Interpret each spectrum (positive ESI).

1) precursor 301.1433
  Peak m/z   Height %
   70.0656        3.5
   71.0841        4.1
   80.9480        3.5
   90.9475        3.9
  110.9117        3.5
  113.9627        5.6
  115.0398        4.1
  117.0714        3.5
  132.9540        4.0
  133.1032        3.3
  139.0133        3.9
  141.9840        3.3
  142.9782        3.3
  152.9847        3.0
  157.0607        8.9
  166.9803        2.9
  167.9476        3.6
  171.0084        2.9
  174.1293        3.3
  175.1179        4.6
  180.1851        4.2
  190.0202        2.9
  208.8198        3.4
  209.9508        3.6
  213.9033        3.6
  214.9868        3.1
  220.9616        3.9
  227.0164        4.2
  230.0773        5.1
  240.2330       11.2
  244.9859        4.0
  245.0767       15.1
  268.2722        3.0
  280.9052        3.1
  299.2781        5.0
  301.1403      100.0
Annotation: Neutral losses: C4H8 to 245.0767. Small ions: 70.0656 C4H8N+. Often a marker: 70.0656 (proline immonium); isomers are possible. RT = 537 s

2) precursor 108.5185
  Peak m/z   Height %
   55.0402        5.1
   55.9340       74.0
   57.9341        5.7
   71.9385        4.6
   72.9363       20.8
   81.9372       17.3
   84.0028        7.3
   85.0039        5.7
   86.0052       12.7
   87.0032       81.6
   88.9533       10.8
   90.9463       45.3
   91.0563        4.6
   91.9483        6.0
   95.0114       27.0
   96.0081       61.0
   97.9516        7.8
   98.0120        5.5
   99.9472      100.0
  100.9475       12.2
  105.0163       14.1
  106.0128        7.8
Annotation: Reads as inorganic or metal-containing ion. This scan alone may not settle the call. (p = 0.78). RT = 556 s

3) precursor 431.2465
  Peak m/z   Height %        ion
   95.0858        3.4
   96.0420        2.4
  107.0491        2.4
  109.0951        2.5
  119.0867        9.8
  122.9554        3.2
  133.0991        3.7
  145.0285        2.8
  150.0984        2.4
  156.0612        2.7
  157.1191        2.5
  163.0383      100.0  C9H7O3+
  163.9742        2.5
  164.0400       14.2
  165.0075        2.5
  165.0425        2.9
  165.9569        2.4
  166.0461        2.7
  170.1046        2.4
  175.8940        2.6
  177.0524        2.5
  188.0000        2.4
  191.1799        4.8  C14H23+
  204.0578        2.5
  235.0588        2.5
  237.2196        2.7
  244.9512        2.5
  255.0674        2.4
  275.2098        3.0
  336.9659        2.7
  353.2061        4.3
  371.1813        2.9
  389.1461        3.3
  413.2296       77.1 C25H33O5+ (H2O lost)
  414.2356       18.2
  415.2371        3.5
Annotation: Likely Stachybotrysin B, CC(=O)OC1CCC2(C)C(CCC(C)C23Cc2c(O)cc(CO)c(C=O)c2O3)C1(C)C or a close isomer (C25H34O6, [M+H]+). (p = 0.72). RT = 566 s.
Structure candidates for C25H34O6 [M+H]+, most likely first: Stachybotrysin B, CC(=O)OC1CCC2(C)C(CCC(C)C23Cc2c(O)cc(CO)c(C=O)c2O3)C1(C)C, p=0.24 | Myrothecisin C, CC(=O)OC1CC=C2C(CCC(C)C2(C)Cc2c(O)cc(CO)c(C=O)c2O)C1(C)C, p=0.06 | Hongoquercin B, CC(=O)OC1CCC2(C)C3Cc4c(cc(C)c(C(=O)O)c4O)OC3(C)CCC2C1(C)C, p=0.04 | CC(=O)OC1CCC2(C)C(CCC(C)C23Cc2c(cc(CO)c(C=O)c2O)O3)C1(C)C (in silico), p=0.03 | not listed, p=0.63

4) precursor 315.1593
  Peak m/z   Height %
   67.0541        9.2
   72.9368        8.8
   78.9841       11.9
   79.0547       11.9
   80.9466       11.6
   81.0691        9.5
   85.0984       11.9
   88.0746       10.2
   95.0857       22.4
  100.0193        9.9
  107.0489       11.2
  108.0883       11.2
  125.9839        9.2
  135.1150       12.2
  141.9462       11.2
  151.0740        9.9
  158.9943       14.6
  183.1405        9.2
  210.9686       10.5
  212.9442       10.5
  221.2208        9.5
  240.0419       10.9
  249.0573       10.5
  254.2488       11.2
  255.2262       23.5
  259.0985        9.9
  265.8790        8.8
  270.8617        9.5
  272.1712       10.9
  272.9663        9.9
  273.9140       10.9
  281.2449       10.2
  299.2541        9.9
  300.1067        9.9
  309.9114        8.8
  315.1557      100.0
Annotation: Ion formula probably C17H24NaO4+. This scan alone may not settle the call. Much of the strong signal is not assigned to this ion. RT = 569 s

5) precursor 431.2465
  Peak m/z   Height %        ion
   69.0734        2.3
   91.0548        2.1
   95.0849        2.3
  107.0480        5.5   C7H7O+
  117.0325        4.6   C8H5O+
  119.0868        2.9
  121.1025        3.2
  122.1114        2.1
  135.0452        8.7
  135.1140        6.9
  137.0635        2.2
  145.0331        2.8
  147.0421        2.7
  147.1152        5.8  C11H15+
  156.9966        2.6
  158.9723        3.5
  163.0387      100.0  C9H7O3+
  164.0406        7.4
  174.9922        2.1
  189.0523        2.1
  189.1613        5.4
  191.0703        3.3
  191.1792        5.8  C14H23+
  192.9803        2.2
  196.9863        2.2
  203.0534        3.5
  207.1178        2.3
  208.8145        2.2
  213.1310        2.1
  353.2140        3.5
  372.1702        2.3
  375.1931        2.5
  413.2320       93.2 C25H33O5+ (H2O lost)
  414.2368       24.3
  415.2425        3.5
  431.2406        4.6 C25H35O6+ (precursor)
Annotation: Likely Stachybotrysin B, CC(=O)OC1CCC2(C)C(CCC(C)C23Cc2c(O)cc(CO)c(C=O)c2O3)C1(C)C or a close isomer (C25H34O6, [M+H]+). (p = 0.73). RT = 570 s.
Structure candidates for C25H34O6 [M+H]+, most likely first: Stachybotrysin B, CC(=O)OC1CCC2(C)C(CCC(C)C23Cc2c(O)cc(CO)c(C=O)c2O3)C1(C)C, p=0.24 | Myrothecisin C, CC(=O)OC1CC=C2C(CCC(C)C2(C)Cc2c(O)cc(CO)c(C=O)c2O)C1(C)C, p=0.06 | Hongoquercin B, CC(=O)OC1CCC2(C)C3Cc4c(cc(C)c(C(=O)O)c4O)OC3(C)CCC2C1(C)C, p=0.04 | CC(=O)OC1CCC2(C)C(CCC(C)C23Cc2c(cc(CO)c(C=O)c2O)O3)C1(C)C (in silico), p=0.03 | not listed, p=0.63

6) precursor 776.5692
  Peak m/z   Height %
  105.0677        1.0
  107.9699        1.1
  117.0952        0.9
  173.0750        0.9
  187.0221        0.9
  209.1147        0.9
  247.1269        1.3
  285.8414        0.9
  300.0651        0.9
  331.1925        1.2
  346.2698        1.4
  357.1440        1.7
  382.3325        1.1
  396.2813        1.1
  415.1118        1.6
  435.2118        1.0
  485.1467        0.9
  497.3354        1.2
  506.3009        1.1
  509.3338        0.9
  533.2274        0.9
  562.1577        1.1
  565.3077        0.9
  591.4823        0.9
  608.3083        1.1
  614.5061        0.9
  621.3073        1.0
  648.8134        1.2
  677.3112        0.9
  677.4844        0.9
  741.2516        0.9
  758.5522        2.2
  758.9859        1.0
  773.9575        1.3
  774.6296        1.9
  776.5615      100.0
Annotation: Ion formula C43H79NNaO9+; adduct and structure open. Another ion of the same compound would help confirm this. RT = 577 s

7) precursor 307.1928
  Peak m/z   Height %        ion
   71.0849       16.5   C5H11+
  121.0279       13.3  C7H5O2+
  149.0228      100.0  C8H5O3+
  150.0266        9.1
  151.0277        6.2
  167.0365        2.7
  219.1067        2.3
Annotation: Ion C18H27O4+, likely [M+H]+ of C18H26O4; structure open. Class: Benzene and substituted derivatives. This scan alone may not settle the call. (p = 0.90). RT = 590 s

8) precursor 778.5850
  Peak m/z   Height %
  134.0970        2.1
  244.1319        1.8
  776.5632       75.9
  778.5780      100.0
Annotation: Ion formula C43H81NNaO9+; adduct and structure open. Another ion of the same compound would help confirm this. RT = 597 s

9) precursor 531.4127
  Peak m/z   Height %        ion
   53.0383        5.1    C4H5+
   57.0697       21.2    C4H9+
   58.0727        5.2
   73.0261       10.9
   73.0386        5.2
   81.0691        9.6    C6H9+
   85.1026       15.1
   97.0991        6.8
   99.0790        5.7  C6H11O+
  105.0007      100.0 C3H5O2S+
  107.0849        8.0   C8H11+
  111.1177        6.4
  115.0736        5.1
  123.0091       26.7
  133.0340        5.2
  147.1180        5.2
  162.0978        6.7
  169.1945        6.4  C12H25+
  177.0192        5.1
  180.1124        5.1
  193.1210        5.2 C12H17O2+
  203.0509       13.8
  214.9635        5.2
  233.0726        5.5
  259.0173        5.2
  273.1850       22.8 C18H25O2+
  291.1953       24.8 C18H27O3+
  345.2108       33.6
  346.2084       15.5
  347.2301        5.7
  353.2560        7.8
  364.8377       11.7
  383.2950        7.4 C23H43O2S+
  397.2239        5.2
  529.4034       15.5
  531.4074       62.0 C30H59O5S+ (precursor)
Annotation: Likely CCCCCCCCCCCCOC(=O)CCSCCC(=O)OCCCCCCC(O)CCCCC or a close isomer (C30H58O5S, [M+H]+). Class: Carboxylic acids and derivatives. This scan alone may not settle the call. (p = 0.90). RT = 599 s.
Structure candidates for C30H58O5S [M+H]+, most likely first: Didodecyl 3,3'-sulphinylbispropionate, CCCCCCCCCCCCOC(=O)CC[S+]([O-])CCC(=O)OCCCCCCCCCCCC, p=0.19 | CCCCCCCCCCCCOC(=O)CCSCCC(=O)OCCCCCCC(O)CCCCC, p=0.10 | not listed, p=0.71

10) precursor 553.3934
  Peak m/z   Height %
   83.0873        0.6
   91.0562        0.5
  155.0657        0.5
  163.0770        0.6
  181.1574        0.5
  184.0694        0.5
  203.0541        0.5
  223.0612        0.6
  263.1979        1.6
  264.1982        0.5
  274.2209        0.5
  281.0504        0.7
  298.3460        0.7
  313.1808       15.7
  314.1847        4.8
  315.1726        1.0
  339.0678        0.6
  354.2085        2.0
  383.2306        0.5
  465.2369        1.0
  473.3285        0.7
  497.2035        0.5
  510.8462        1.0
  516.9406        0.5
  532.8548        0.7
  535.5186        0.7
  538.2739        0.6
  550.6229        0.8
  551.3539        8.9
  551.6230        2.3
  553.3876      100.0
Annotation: Ion formula C30H58NaO5S+; adduct and structure open. Another ion of the same compound would help confirm this. RT = 605 s

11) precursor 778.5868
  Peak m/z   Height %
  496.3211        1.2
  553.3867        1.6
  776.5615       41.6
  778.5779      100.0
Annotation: Ion formula C43H81NNaO9+; adduct and structure open. Another ion of the same compound would help confirm this. RT = 606 s

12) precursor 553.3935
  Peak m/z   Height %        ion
  203.0508        0.6
  263.1965        1.2 C15H28NaO2+
  313.1796       18.1 C15H30NaO3S+
  314.1815        4.9
  315.1797        0.8
  550.6277        0.6
  551.3539        4.4
  551.6346        1.2
  553.3885      100.0 C30H58NaO5S+ (precursor)
Annotation: Ion formula probably C30H58NaO5S+. (p = 0.71). RT = 607 s.
Structure candidates for C30H58O5S [M+Na]+, most likely first: Didodecyl 3,3'-sulphinylbispropionate, CCCCCCCCCCCCOC(=O)CC[S+]([O-])CCC(=O)OCCCCCCCCCCCC, p=0.37 | not listed, p=0.63

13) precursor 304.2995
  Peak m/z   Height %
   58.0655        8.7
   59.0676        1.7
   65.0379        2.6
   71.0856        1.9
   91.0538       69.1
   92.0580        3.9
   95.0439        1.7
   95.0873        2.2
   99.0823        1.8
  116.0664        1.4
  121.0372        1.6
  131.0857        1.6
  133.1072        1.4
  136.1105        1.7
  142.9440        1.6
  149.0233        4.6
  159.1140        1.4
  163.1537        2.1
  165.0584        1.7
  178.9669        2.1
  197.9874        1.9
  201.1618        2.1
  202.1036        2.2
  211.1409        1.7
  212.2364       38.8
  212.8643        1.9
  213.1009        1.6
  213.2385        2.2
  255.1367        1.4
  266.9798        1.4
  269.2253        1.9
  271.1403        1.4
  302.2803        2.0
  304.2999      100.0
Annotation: Tentative formulas, best first: C16H38N3O2+ (56% of fragment height). Small ions: 91.0538 C7H7+, 58.0655 C3H8N+. Often a marker: 91.0538 (benzyl or tropylium); isomers are possible. RT = 609 s

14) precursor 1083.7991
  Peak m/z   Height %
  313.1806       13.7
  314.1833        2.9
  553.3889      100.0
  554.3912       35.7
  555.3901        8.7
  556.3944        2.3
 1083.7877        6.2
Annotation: Ion formula C60H116NaO10S2+; adduct and structure open. Another ion of the same compound would help confirm this. Much of the strong signal is not assigned to this ion. RT = 610 s

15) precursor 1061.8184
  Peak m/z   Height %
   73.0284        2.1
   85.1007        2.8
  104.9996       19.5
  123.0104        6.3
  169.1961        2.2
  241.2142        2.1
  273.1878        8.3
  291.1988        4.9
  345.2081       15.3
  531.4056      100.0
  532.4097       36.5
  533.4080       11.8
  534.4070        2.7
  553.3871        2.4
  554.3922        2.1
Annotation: Ion formula probably C60H117O10S2+. Much of the strong signal is not assigned to this ion. RT = 611 s

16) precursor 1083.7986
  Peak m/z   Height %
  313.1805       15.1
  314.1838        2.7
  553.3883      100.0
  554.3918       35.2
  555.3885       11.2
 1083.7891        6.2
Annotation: Ion formula probably C60H116NaO10S2+. Another ion of the same compound would help confirm this. Much of the strong signal is not assigned to this ion. RT = 613 s

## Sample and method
Mass spectrometer: Xevo G2 Q-Tof
Run type: medium control
Title: Stachybotrys at
Repository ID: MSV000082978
